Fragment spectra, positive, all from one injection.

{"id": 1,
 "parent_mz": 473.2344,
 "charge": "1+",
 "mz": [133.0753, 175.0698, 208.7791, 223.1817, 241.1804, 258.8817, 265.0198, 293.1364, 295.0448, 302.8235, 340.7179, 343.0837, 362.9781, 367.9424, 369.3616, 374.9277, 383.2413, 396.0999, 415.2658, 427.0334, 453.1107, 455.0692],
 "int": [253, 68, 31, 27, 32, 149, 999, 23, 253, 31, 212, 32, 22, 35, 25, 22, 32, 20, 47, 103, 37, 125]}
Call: By mass alone: 133.0753 C8H9N2+. RT = 23.7 min Energy setting: 35.

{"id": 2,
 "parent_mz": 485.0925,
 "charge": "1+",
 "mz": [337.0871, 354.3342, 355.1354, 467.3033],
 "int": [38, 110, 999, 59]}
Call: No annotation. RT = 23.8 min Energy setting: 35.

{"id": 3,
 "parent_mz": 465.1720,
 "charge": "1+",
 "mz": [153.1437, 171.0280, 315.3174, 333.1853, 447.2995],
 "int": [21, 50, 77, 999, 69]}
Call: Formula candidates: C25H28F3O3S+, score 0.20. RT = 23.6 min Energy setting: 35.

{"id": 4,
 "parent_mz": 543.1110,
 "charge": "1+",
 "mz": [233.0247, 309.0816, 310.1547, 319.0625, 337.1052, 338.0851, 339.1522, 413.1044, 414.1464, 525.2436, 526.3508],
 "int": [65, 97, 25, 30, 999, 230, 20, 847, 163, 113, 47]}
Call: Formula candidates: C22H27N2O10S2+, score 0.08. RT = 24.2 min Energy setting: 35.

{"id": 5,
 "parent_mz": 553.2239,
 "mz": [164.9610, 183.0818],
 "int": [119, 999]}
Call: Formula candidates: C30H32F3N4OS+, score 0.24. RT = 23.8 min Energy setting: 35.

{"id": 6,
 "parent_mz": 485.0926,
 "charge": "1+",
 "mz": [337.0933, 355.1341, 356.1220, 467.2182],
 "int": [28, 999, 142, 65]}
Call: Unassigned. RT = 24.6 min Energy setting: 35.

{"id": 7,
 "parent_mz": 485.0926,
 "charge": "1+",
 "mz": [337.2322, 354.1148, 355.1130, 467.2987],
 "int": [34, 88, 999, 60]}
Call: No confident match or formula. RT = 24.3 min Energy setting: 35.

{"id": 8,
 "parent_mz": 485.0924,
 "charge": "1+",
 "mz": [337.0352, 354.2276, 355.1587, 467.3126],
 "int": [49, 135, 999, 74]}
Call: No annotation. RT = 24.5 min Energy setting: 35.

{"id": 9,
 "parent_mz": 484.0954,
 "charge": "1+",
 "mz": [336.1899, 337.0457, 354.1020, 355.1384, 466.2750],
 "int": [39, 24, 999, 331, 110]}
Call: No annotation. RT = 24.5 min Energy setting: 35.

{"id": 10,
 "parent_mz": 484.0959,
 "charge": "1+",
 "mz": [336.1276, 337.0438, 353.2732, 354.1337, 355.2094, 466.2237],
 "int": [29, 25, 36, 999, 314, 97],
 "label": ["", "", "", "C20H20NO5+", "", ""]}
Call: [M+Na]+ of C21H20FN3O6S; best candidate, uncertain: Prulifloxacin, Cc1oc(=O)oc1CN1CCN(c2cc3c(cc2F)c(=O)c(C(=O)O)c2n3C(C)S2)CC1. Estimated probability 0.56. RT = 24.5 min Energy setting: 35.

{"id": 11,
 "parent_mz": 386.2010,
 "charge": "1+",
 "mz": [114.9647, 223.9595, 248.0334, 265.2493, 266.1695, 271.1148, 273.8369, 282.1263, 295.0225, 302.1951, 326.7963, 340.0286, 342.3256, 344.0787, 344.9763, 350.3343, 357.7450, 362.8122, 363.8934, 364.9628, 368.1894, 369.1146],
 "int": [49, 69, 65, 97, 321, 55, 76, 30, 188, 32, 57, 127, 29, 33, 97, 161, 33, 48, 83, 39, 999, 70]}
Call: Unassigned. RT = 23.0 min Energy setting: 35.

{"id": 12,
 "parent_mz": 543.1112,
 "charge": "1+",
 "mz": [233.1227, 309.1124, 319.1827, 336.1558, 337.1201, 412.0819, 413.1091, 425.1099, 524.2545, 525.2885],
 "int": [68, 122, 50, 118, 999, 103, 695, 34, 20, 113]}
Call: Formula candidates: C22H27N2O10S2+, score 0.08. RT = 24.0 min Energy setting: 35.

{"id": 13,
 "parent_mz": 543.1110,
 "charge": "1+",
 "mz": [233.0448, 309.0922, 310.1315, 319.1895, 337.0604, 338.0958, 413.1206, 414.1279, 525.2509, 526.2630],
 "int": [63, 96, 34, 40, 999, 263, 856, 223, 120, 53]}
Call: Formula candidates: C22H27N2O10S2+, score 0.10. RT = 24.3 min Energy setting: 35.

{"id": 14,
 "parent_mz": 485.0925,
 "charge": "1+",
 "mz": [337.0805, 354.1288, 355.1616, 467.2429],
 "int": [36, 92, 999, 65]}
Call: Formula candidates: C23H21F3KN2O2S+, score 0.18. RT = 24.1 min Energy setting: 35.

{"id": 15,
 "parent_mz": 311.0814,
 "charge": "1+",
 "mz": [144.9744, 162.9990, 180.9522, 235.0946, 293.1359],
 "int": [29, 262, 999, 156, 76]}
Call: Best ion formula, uncertain: C12H15N4O4S+. This scan alone may not settle the call. Some main peaks are unassigned, so the spectrum may be mixed. RT = 20.4 min Energy setting: 35.

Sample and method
Listed for the study as a whole: Petroselinum crispum, blank sample
Instrument: LTQ-FT (Thermo Fisher Scientific)
This injection: cultivar: Paramount; organism: Petroselinum crispum; treatment: cultivation shelf grown, 15N labeled; tissue: root
Project: LC-MS analysis of parsley
Accession: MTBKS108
